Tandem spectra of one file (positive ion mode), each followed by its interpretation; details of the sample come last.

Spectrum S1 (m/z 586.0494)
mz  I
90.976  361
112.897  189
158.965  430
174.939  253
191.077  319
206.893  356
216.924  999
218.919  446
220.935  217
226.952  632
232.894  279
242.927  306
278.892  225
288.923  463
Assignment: Reads as inorganic or metal-containing ion. tR 12 s.

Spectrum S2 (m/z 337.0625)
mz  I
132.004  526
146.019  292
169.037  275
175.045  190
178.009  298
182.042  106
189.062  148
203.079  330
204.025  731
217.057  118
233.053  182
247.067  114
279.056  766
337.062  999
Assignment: No confident formula. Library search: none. tR 16 s.

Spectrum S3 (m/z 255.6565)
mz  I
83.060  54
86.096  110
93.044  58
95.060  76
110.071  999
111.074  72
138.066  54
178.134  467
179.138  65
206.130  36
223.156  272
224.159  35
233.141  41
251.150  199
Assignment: No confident formula. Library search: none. tR 197 s.

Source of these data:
Source: Homo sapiens
MS platform: maXis
Study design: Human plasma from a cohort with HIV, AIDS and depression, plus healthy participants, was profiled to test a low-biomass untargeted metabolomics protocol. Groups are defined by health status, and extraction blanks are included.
This injection: extract: ethanol-water (9:1); clinical group: AIDS; material: blood plasma; method: C18 reverse phase, positive ESI, Bruker maXis Impact HD
Data set: U19 - HNRC Plasma HIV and Depression - Updated Project - ReDU
